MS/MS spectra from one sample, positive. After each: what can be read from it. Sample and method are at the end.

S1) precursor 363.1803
363.1800:999[C20H27O6+ precursor] 345.1695:461 285.1481:430 257.1167:383 303.1228:368[C17H19O5+ (loss of C3H8O)] 317.1742:359 215.1067:359[C14H15O2+] 257.1544:341[C17H21O2+] 285.1118:332 243.1014:328[C15H15O3+] 243.1378:323[C16H19O2+] 229.1222:300[C15H17O2+] 303.1597:293[C18H23O4+ (loss of C2H4O2)] 271.1327:291 299.1635:285 197.0956:270 289.1448:253[C17H21O4+ (loss of C3H6O2)] 225.1281:248[C16H17O+] 211.1125:246[C15H15O+] 201.0905:245 331.1164:240 331.1559:234[C19H23O5+ (loss of CH4O)] 317.1381:233 239.1431:228[C17H19O+] 271.1009:228 107.0859:227[C8H11+] 225.0923:223 345.1316:216 187.1118:214[C13H15O+] 327.1585:213 145.1013:212[C11H13+] 173.0963:210[C12H13O+] 135.0808:207[C9H11O+] 197.1330:207[C15H17+] 171.1166:206[C13H15+] 157.1012:205[C12H13+]
Assignment: Ion C20H27O6+, likely [M+H]+ of C20H26O6; structure open. It comes off at 6.9 min.

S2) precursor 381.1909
303.1224:999 243.1015:860 381.1899:787[C20H29O7+ precursor] 275.1271:699 173.0961:686[C12H13O+] 349.1269:656 289.1073:637 257.1168:629 215.1072:629[C14H15O2+] 243.1385:598[C16H19O2+] 261.1098:581 229.0861:577 363.1409:576 285.1114:553 187.1120:517[C13H15O+] 217.1221:517[C14H17O2+] 331.1168:513 229.1223:511[C15H17O2+] 321.1342:499[C17H21O6+ (loss of C3H8O)] 271.0963:496 233.1168:495 303.1589:475 201.0908:474[C13H13O2+] 203.1069:461[C13H15O2+] 335.1491:459[C18H23O6+ (loss of C2H6O)] 289.1440:450[C17H21O4+ (loss of C3H8O3)] 225.0916:448 219.1005:444 345.1699:435[C20H25O5+ (loss of 2 H2O)] 159.0809:429[C11H11O+] 109.0650:422[C7H9O+] 107.0858:421[C8H11+] 257.1525:421 83.0496:414[C5H7O+] 189.0909:409[C12H13O2+] 227.1063:401
Assignment: Ion C20H29O7+, likely [M+H]+ of C20H28O7; structure open. This scan alone may not settle the call. It comes off at 6.7 min.

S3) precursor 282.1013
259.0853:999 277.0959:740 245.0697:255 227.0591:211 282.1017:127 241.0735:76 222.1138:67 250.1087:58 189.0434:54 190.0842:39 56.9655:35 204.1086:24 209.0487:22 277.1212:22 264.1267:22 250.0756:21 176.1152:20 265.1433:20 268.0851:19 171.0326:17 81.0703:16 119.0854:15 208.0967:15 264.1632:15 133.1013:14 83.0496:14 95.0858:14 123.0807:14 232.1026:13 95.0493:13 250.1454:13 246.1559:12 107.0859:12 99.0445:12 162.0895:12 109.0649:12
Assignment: Likely metal adduct ion. It comes off at 7.0 min.

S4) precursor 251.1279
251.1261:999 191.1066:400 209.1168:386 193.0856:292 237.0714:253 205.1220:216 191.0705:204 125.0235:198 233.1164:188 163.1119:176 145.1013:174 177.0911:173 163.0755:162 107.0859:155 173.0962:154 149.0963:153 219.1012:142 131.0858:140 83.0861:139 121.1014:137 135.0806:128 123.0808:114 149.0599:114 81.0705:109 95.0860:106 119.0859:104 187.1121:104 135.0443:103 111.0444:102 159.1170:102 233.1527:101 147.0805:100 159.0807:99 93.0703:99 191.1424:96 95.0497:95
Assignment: Neutral losses: CH4O to 219.1012, CH2O2 to 205.1220, C2H4O2 to 191.1066, C5H8O4 to 119.0859. Low-mass fragments fit 173.0962 C12H13O+, 163.1119 C11H15O+, 159.1170 C12H15+, 159.0807 C11H11O+, 149.0963 C10H13O+, 147.0805 C10H11O+, 145.1013 C11H13+, 135.0806 C9H11O+, 131.0858 C10H11+, 125.0235 C6H5O3+, 123.0808 C8H11O+, 121.1014 C9H13+, 119.0859 C9H11+, 111.0444 C6H7O2+, 107.0859 C8H11+, 95.0860 C7H11+, 95.0497 C6H7O+, 93.0703 C7H9+, 83.0861 C6H11+, 81.0705 C6H9+. It comes off at 6.9 min.

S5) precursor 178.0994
178.0993:999[C8H17ClNO+ precursor] 97.1017:741[C7H13+ (loss of CH4ClNO)] 83.0861:639[C6H11+ (loss of C2H6ClNO)] 105.0339:458 125.0964:342 55.0551:323[C4H7+] 57.0707:169[C4H9+] 86.0606:120[C4H8NO+ (loss of C4H9Cl)] 100.1126:112[C6H14N+ (loss of C2H3ClO)] 142.1229:109[C8H16NO+ (loss of HCl)] 107.0859:106 100.0762:105[C5H10NO+ (loss of C3H7Cl)] 69.0706:68[C5H9+] 69.0342:65[C4H5O+] 55.0187:47[C3H3O+] 81.0706:47[C6H9+ (loss of C2H8ClNO)] 79.0549:47[C6H7+ (loss of C2H10ClNO)] 72.0451:46[C3H6NO+] 91.0546:37 83.0497:34[C5H7O+ (loss of C3H10ClN)] 67.0550:34[C5H7+] 58.0660:28 119.0856:26 88.0220:25 124.1124:24 88.0762:20 60.0452:20 132.0891:19 150.0997:17 120.0894:17 136.0844:16 160.1204:16 74.0607:14 84.0813:13 119.0497:12 122.1048:12
Assignment: Ion C8H17ClNO+, likely [M+H]+ of C8H16ClNO; structure open. It comes off at 6.7 min.
Ranked candidates for C8H16ClNO [M+H]+: 8-chlorooctanamide, NC(=O)CCCCCCCCl 0.34 | 3-chlorooctanamide, CCCCCC(Cl)CC(N)=O 0.06 | other 0.60

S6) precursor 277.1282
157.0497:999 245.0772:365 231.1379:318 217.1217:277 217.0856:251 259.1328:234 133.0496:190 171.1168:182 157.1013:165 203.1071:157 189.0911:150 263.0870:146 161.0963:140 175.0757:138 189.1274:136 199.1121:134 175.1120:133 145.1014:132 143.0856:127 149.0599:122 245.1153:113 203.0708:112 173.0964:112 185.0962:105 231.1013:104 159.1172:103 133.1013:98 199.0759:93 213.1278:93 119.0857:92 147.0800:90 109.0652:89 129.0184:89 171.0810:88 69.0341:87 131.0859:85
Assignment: [M+H]+ of C12H20O7; a weak lead is Triethyl citrate, CCOC(=O)CC(O)(CC(=O)OCC)C(=O)OCC or something close to it. It comes off at 6.8 min.

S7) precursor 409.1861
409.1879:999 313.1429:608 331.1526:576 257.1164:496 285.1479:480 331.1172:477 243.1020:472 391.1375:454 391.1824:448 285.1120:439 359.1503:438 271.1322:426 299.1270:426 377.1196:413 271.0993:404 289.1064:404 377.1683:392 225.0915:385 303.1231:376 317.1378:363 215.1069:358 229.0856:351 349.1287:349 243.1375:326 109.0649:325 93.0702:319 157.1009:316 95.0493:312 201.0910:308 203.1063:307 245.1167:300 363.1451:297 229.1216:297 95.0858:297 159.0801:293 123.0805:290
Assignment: Ion formula C21H29O8+; adduct and structure open. This scan alone may not settle the call. It comes off at 6.6 min.

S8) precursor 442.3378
59.0499:999[C3H7O+] 117.0913:433[C6H13O2+] 175.1330:156[C9H19O3+] 57.0343:63[C3H5O+] 233.1748:43[C12H25O4+] 115.0756:32 425.3102:32 407.1679:32 99.0809:29 347.1490:24 393.1564:24 317.1210:24 73.0654:22 251.1849:21 131.0705:20 375.1437:20 365.1623:19 101.0964:17 329.1382:15 301.1435:15 425.1871:14 287.1292:14 107.0857:13 315.1233:13 117.0551:13 410.1862:13 379.1766:12 95.0860:12 83.0497:12 333.1333:12 135.1017:11 227.1074:11 93.0704:11 100.0760:11 109.0654:11 284.0898:11
Assignment: [M+NH4]+ of C21H44O8, probably PPG (7), CC(O)COC(C)COC(C)COC(C)COC(C)COC(C)COC(C)CO. Class: Organooxygen compounds. It comes off at 7.0 min.
Ranked candidates for C21H44O8 [M+NH4]+: PPG (7), CC(O)COC(C)COC(C)COC(C)COC(C)COC(C)COC(C)CO 0.84 | CC(O)COCC(C)OCC(C)OCC(C)OCC(C)OCC(C)OCC(C)O 0.03 | other 0.13

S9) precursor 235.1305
235.1308:999[C12H20NaO3+ precursor] 163.0754:331 161.0962:211[C11H13O+ (loss of CH7NaO2)] 175.1117:198[C12H15O+ (loss of H5NaO2)] 175.0756:172 147.0805:107[C10H11O+ (loss of C2H9NaO2)] 189.1273:106 217.1223:104 119.0858:100[C9H11+] 133.1013:100[C10H13+] 189.0911:90 147.1168:87[C11H15+ (loss of CH5NaO3)] 203.1064:76 161.0600:74 135.0807:68[C9H11O+] 113.0600:64[C6H9O2+] 203.0699:63 105.0701:57[C8H9+] 133.0649:56[C9H9O+] 161.1323:55[C12H17+ (loss of H3NaO3)] 157.1014:53[C12H13+ (loss of H7NaO3)] 131.0858:52[C10H11+] 107.0859:52[C8H11+] 217.0862:51 57.0343:49[C3H5O+] 191.1060:48 109.0651:48[C7H9O+] 207.1358:46[C11H20NaO2+ (loss of CO)] 207.1012:44 151.0754:41[C9H11O2+ (loss of C3H9NaO)] 129.0702:39[C10H9+] 123.0807:37[C8H11O+] 171.1165:36 95.0861:36[C7H11+] 121.1011:36[C9H13+] 143.0855:36[C11H11+ (loss of CH9NaO3)]
Assignment: Ion C12H20NaO3+, likely [M+Na]+ of C12H20O3; structure open. Another ion of the same compound would help confirm this. It comes off at 7.1 min.

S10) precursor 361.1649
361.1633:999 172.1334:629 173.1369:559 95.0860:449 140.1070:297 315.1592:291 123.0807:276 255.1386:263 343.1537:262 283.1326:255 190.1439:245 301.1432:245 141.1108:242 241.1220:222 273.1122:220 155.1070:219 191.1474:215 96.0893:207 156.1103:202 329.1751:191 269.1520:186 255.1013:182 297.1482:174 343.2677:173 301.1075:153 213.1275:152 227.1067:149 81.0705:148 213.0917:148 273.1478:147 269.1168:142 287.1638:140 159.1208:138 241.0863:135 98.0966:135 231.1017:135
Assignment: Neutral losses: CH2O2 to 315.1592. Low-mass fragments fit 172.1334 C9H18NO2+, 155.1070 C9H15O2+, 140.1070 C8H14NO+, 123.0807 C8H11O+, 98.0966 C6H12N+, 95.0860 C7H11+, 81.0705 C6H9+. It comes off at 6.7 min.

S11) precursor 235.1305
235.1309:999[C12H20NaO3+ precursor] 193.1225:130[C12H17O2+ (loss of H3NaO)] 175.1118:120[C12H15O+ (loss of H5NaO2)] 175.0754:112 111.0444:79[C6H7O2+] 133.1013:77[C10H13+] 217.1220:74 147.0806:62[C10H11O+ (loss of C2H9NaO2)] 161.0963:60[C11H13O+ (loss of CH7NaO2)] 95.0497:60[C6H7O+] 119.0859:54[C9H11+] 189.1275:53 135.0806:53[C9H11O+] 147.1168:52[C11H15+ (loss of CH5NaO3)] 203.1067:49 189.0913:47 157.1013:39[C12H13+ (loss of H7NaO3)] 137.0598:37[C8H9O2+ (loss of C4H11NaO)] 107.0861:36[C8H11+] 105.0702:35[C8H9+] 203.0699:34 161.0599:33 217.0864:32 93.0704:29[C7H9+] 207.1009:29 131.0858:28[C10H11+] 177.0910:27 133.0650:26[C9H9O+] 193.0860:26 191.1024:25 151.0756:25[C9H11O2+ (loss of C3H9NaO)] 179.0701:24 129.0700:23[C10H9+] 143.0856:22[C11H11+ (loss of CH9NaO3)] 171.1172:21 161.1325:21[C12H17+ (loss of H3NaO3)]
Assignment: Ion C12H20NaO3+, likely [M+Na]+ of C12H20O3; structure open. It comes off at 6.7 min.

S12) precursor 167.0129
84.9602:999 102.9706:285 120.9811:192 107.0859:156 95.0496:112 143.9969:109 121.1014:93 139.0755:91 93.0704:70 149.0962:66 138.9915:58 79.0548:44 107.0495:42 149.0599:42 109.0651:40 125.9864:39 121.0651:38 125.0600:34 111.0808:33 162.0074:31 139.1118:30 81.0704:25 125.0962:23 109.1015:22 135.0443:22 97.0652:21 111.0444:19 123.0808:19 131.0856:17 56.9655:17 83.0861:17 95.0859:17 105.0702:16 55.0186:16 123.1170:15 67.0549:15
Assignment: Likely calcium adduct ion: CaC5H7N2O2+. It comes off at 6.6 min.

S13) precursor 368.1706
262.1076:999[C14H16NO4+] 294.1338:309[C15H20NO5+ (loss of C3H6O2)] 336.1451:159[C17H22NO6+ (loss of CH4O)] 368.1750:156[C18H26NO7+ precursor] 333.1696:114 304.1188:95[C16H18NO5+ (loss of C2H8O2)] 220.0964:77 351.1805:73 351.1447:71[C18H23O7+ (loss of NH3)] 276.1252:57 308.1519:56 287.1653:45 315.1600:44 291.1232:42[C16H19O5+ (loss of C2H7NO2)] 290.1452:42 139.0391:42[C7H7O3+] 305.1748:41 133.1015:40[C10H13+] 83.0499:40 201.0915:39 69.0343:38 305.1378:36 333.1319:34 273.1494:33 301.1083:33 73.0656:33 173.0964:32 189.0909:32 301.1448:30 109.0653:30 95.0862:30 231.1023:29 247.1337:29 272.1348:29 318.1382:29 222.1125:29
Assignment: Best ion formula, uncertain: C18H26NO7+. It comes off at 7.0 min.

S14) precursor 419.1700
419.1711:999[C22H27O8+ precursor] 71.0862:116[C5H11+] 401.1569:111 341.1381:92 313.1431:90 299.1278:86[C18H19O4+] 387.1447:81[C21H23O7+ (loss of CH4O)] 359.1494:79[C20H23O6+ (loss of C2H4O2)] 149.0233:77[C8H5O3+] 373.1631:77 253.1234:72[C17H17O2+] 271.1326:69 281.1170:69 85.1016:66[C6H13+] 267.1380:65[C18H19O2+] 239.1069:64[C16H15O2+] 109.0650:63[C7H9O+] 327.1591:61 285.1478:60 211.1119:59[C15H15O+] 225.1276:59[C16H17O+] 327.1219:57 163.0755:57[C10H11O2+] 341.1753:57[C21H25O4+ (loss of CH2O4)] 295.1324:55 369.1317:55 81.0707:53[C6H9+] 355.1937:52 281.1529:52 135.0806:52[C9H11O+] 355.1548:49[C21H23O5+ (loss of CH2O2 + H2O)] 267.1015:48[C17H15O3+] 185.0958:48[C13H13O+] 225.0909:48[C15H13O2+] 107.0857:47[C8H11+] 253.0854:47
Assignment: Ion C22H27O8+, likely [M+H]+ of C22H26O8; structure open. This scan alone may not settle the call. It comes off at 6.8 min.

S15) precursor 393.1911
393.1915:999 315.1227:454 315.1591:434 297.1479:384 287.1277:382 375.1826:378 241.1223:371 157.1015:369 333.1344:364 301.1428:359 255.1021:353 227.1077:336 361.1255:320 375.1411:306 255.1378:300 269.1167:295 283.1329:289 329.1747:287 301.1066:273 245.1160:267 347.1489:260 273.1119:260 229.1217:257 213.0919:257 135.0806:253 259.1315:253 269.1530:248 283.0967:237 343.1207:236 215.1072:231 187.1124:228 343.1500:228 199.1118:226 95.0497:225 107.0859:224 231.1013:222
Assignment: Ion formula C21H29O7+; adduct and structure open. It comes off at 6.9 min.

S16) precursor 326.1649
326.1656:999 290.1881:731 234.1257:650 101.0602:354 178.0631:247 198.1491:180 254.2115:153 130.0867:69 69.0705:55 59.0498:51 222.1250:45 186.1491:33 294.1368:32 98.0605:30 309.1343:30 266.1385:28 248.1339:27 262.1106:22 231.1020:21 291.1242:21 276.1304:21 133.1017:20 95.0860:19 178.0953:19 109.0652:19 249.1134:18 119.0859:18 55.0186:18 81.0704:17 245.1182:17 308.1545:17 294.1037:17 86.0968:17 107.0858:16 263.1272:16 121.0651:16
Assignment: Neutral losses: HCl to 290.1881. Low-mass fragments fit 130.0867 C6H12NO2+, 101.0602 C5H9O2+, 69.0705 C5H9+, 59.0498 C3H7O+. It comes off at 6.8 min.

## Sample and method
Source given for the study: environmental samples
Method: laboratory 7
Material: algae extract 5% in marine DOM
Extract: PPL solid-phase extraction
Dataset: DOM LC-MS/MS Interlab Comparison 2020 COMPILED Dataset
